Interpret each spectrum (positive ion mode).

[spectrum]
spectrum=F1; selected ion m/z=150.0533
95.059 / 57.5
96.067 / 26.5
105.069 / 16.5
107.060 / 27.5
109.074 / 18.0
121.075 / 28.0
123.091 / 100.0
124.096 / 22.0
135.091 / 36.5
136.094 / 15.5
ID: Best ion formula, uncertain: C8H8NO2+. A better scan would help confirm this. Some main peaks are unassigned, so the spectrum may be mixed. Eluted at 110 s.

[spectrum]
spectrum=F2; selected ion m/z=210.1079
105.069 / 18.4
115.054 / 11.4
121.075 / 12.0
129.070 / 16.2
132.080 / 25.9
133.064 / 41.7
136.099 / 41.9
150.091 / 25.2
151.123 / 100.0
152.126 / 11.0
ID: By mass alone: 151.123 C9H15N2+. Formula: undetermined. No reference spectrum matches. Eluted at 113 s.

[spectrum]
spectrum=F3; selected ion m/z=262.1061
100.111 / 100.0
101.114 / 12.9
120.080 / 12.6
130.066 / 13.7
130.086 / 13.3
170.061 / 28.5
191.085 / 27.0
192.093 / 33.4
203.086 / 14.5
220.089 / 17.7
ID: Mass differences fit C5H8O4 to 130.066. By mass alone: 100.111 C6H14N+. Formula: undetermined. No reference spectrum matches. Eluted at 204 s.

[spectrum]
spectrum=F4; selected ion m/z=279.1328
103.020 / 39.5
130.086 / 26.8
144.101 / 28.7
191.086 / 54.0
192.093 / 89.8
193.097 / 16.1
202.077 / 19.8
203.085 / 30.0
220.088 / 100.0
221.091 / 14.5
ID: Candidate ion formulas, none certain: C11H23N2O4S+ 0.30. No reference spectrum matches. Eluted at 205 s.

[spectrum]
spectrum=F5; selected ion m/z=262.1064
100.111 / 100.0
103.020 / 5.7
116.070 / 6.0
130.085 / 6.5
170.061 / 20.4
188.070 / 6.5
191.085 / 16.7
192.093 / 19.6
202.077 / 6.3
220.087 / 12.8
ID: Candidate ion formulas, none certain: C14H16NO4+ 0.57. Assuming C14H16NO4+: peaks explained: 188.070 C11H10NO2+, 170.061 C11H8NO+, 130.085 C6H12NO2+, 116.070 C5H10NO2+. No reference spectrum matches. Eluted at 206 s.

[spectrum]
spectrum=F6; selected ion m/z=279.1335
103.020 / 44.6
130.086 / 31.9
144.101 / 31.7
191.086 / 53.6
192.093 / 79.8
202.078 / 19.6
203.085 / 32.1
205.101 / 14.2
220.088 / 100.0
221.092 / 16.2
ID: Candidate ion formulas, none certain: C11H23N2O4S+ 0.46. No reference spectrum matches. Eluted at 209 s.

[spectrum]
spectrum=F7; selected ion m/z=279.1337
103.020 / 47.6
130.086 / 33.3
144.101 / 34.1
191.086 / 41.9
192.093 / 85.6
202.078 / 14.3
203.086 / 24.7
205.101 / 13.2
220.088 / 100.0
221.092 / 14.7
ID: Candidate ion formulas, none certain: C11H23N2O4S+ 0.55. The first would be C11H22N2O4S as [M+H]+. Assuming C11H23N2O4S+: assigned ions: 205.101 C8H17N2O2S+, 203.086 C8H15N2O2S+, 191.086 C7H15N2O2S+, 144.101 C7H14NO2+, 130.086 C6H12NO2+, 103.020 C4H7OS+. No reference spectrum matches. Eluted at 211 s.

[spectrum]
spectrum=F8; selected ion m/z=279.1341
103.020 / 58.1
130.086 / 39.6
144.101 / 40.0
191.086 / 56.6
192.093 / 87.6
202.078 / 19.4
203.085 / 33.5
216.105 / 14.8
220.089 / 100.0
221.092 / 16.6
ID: Candidate ion formulas, none certain: C11H23N2O4S+ 0.55. The first would be C11H22N2O4S as [M+H]+. Assuming C11H23N2O4S+: assigned ions: 216.105 C10H18NO2S+, 203.085 C8H15N2O2S+, 191.086 C7H15N2O2S+, 144.101 C7H14NO2+, 130.086 C6H12NO2+, 103.020 C4H7OS+. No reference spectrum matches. Eluted at 212 s.

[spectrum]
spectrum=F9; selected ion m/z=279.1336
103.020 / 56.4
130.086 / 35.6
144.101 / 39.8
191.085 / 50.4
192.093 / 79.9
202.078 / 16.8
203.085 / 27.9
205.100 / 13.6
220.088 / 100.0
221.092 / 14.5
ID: Candidate ion formulas, none certain: C11H23N2O4S+ 0.30. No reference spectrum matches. Eluted at 212 s.

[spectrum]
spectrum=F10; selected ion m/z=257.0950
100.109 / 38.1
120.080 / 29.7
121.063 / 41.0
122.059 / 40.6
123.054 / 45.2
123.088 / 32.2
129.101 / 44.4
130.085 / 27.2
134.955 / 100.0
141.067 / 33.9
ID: Formula: undetermined. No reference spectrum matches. Eluted at 219 s.

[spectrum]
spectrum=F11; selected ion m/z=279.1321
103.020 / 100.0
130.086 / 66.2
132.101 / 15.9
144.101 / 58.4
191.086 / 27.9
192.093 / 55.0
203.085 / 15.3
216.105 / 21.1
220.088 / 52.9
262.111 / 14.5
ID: Formula: undetermined. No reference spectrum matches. Eluted at 220 s.

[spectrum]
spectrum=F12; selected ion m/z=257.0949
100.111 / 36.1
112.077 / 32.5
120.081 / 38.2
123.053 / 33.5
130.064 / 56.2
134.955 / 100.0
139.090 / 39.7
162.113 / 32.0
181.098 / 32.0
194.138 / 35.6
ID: By mass alone: 112.077 C6H10NO+, 100.111 C6H14N+. Formula: undetermined. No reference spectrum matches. Eluted at 222 s.

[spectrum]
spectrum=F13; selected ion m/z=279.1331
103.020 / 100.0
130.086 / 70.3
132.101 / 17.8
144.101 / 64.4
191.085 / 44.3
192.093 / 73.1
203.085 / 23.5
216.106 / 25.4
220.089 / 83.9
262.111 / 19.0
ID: Formula: undetermined. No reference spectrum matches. Eluted at 223 s.

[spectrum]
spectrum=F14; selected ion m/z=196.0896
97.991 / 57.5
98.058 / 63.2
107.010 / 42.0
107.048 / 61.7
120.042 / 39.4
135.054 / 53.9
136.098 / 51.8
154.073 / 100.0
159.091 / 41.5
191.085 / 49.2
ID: Formula: undetermined. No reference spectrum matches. Eluted at 228 s.

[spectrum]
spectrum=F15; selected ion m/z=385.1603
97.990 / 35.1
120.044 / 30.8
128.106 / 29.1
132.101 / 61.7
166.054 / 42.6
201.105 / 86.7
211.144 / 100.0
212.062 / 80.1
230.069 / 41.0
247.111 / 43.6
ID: Formula: undetermined. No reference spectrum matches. Eluted at 233 s.

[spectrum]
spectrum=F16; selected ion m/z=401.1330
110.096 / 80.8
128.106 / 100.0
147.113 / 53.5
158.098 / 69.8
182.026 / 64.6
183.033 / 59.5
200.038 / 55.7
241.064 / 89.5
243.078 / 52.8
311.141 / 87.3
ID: Candidate ion formulas, none certain: C17H25N2O7S+ 0.15. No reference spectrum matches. Eluted at 236 s.

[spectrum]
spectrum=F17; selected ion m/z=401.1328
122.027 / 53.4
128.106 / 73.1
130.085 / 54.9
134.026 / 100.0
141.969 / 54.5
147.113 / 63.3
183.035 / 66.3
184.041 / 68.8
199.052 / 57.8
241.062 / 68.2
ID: Formula: undetermined. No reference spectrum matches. Eluted at 241 s.

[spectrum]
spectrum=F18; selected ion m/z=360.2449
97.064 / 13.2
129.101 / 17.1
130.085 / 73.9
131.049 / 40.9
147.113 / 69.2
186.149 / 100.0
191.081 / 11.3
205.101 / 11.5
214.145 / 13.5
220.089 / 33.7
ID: Formula: undetermined. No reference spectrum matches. Eluted at 245 s.

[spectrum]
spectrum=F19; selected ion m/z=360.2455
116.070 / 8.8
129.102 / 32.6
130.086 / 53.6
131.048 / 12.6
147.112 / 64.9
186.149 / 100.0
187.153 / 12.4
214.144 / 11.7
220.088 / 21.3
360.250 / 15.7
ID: By mass alone: 116.070 C5H10NO2+. Candidate ion formulas, none certain: C17H34N3O5+ 0.14. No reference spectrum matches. Eluted at 246 s.

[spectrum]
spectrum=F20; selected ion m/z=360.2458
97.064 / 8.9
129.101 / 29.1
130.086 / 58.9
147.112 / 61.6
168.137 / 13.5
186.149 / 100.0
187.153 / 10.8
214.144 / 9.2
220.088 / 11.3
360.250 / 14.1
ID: Candidate ion formulas, none certain: C17H34N3O5+ 0.14. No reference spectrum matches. Eluted at 250 s.

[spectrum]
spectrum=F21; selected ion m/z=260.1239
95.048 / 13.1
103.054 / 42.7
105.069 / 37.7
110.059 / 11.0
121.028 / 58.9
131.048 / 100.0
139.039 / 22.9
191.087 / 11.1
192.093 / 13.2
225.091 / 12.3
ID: Candidate ion formulas, none certain: C15H18NO3+ 0.24. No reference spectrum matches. Eluted at 252 s.

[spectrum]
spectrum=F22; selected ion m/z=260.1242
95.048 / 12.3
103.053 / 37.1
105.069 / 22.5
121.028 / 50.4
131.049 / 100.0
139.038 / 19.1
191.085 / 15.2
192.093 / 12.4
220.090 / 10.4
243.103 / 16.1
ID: Candidate ion formulas, none certain: C15H18NO3+ 0.38. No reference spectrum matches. Eluted at 254 s.

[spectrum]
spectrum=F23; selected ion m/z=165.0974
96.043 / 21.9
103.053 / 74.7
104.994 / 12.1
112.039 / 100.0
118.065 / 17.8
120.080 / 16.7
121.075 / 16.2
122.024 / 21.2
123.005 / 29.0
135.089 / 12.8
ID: Mass differences fit CH2O to 135.089. Formula: undetermined. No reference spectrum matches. Eluted at 256 s.

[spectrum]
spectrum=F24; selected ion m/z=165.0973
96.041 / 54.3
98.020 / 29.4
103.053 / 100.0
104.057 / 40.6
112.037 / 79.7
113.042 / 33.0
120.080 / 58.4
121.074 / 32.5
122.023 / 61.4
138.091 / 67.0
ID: Formula: undetermined. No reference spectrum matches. Eluted at 258 s.

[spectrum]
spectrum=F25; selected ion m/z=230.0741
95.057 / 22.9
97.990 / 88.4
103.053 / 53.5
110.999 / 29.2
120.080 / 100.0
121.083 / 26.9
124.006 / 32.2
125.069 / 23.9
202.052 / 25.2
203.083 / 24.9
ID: Formula: undetermined. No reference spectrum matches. Eluted at 269 s.

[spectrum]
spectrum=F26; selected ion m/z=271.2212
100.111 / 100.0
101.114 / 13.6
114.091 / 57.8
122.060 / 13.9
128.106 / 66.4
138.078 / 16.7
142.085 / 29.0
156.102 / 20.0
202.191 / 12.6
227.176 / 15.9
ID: By mass alone: 100.111 C6H14N+. Formula: undetermined. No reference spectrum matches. Eluted at 276 s.

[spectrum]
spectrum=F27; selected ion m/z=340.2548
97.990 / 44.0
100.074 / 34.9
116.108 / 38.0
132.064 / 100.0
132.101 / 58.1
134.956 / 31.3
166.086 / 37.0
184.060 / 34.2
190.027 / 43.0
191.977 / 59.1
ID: By mass alone: 132.064 C5H10NO3+, 116.108 C6H14NO+. Formula: undetermined. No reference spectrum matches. Eluted at 277 s.

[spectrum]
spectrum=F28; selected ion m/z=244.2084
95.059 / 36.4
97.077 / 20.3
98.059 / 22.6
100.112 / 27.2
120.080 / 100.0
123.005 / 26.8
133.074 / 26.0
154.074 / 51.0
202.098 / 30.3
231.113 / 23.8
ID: By mass alone: 100.112 C6H14N+. Formula: undetermined. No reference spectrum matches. Eluted at 280 s.

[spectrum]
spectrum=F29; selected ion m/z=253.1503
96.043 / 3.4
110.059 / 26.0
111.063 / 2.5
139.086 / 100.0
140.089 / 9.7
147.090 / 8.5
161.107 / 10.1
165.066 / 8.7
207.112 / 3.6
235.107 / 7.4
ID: Candidate ion formulas, none certain: C13H21N2O3+ 0.12. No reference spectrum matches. Eluted at 281 s.

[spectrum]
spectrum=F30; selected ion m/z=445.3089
99.090 / 64.6 (C5H11N2+)
100.075 / 19.8 (C5H10NO+)
128.106 / 31.8 (C7H14NO+)
142.097 / 18.6 (C6H12N3O+)
367.270 / 22.9 (C19H35N4O3+ (CH6N2O2 lost))
409.292 / 50.4 (C20H37N6O3+ (2 H2O lost))
427.303 / 100.0 (C20H39N6O4+ (H2O lost))
428.307 / 23.4
443.298 / 22.8
445.313 / 20.9 (C20H41N6O5+ precursor)
ID: Best ion formula, uncertain: C20H41N6O5+. This ion alone may not settle the call. Estimated probability 0.85. Eluted at 287 s.

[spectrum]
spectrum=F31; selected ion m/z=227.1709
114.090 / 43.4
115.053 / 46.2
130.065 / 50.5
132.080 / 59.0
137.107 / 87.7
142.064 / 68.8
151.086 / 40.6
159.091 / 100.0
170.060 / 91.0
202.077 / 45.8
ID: Formula: undetermined. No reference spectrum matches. Eluted at 288 s.

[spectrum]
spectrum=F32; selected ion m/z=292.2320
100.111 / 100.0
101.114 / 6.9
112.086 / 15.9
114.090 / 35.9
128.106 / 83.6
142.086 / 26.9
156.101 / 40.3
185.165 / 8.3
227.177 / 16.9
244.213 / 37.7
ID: By mass alone: 100.111 C6H14N+. Formula: undetermined. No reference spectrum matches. Eluted at 288 s.

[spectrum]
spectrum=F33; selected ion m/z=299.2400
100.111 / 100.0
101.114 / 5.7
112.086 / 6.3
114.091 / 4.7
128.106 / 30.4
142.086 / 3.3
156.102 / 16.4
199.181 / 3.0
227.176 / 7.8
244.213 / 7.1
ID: By mass alone: 100.111 C6H14N+. Candidate ion formulas, none certain: C15H31N4O2+ 0.11. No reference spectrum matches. Eluted at 300 s.

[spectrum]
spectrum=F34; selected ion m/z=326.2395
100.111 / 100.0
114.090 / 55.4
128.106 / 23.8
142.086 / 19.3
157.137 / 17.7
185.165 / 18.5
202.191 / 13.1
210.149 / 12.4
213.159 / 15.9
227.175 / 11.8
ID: By mass alone: 100.111 C6H14N+. Candidate ion formulas, none certain: C17H32N3O3+ 0.09. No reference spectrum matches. Eluted at 320 s.

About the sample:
Source: Photorhabdus or Xenorhabdus
MS platform: impact
Preparation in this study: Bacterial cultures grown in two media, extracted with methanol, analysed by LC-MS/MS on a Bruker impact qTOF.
Study design: A screen of 114 Photorhabdus and Xenorhabdus strains from Thailand, each extracted with methanol after growth in two different media. The aim is to profile the secondary metabolites of the strains.
Extract: methanol
Material: bacterial culture extract
Method: Bruker impact qTOF LC-MS/MS
Project: PhotoXeno Thai screen
Repository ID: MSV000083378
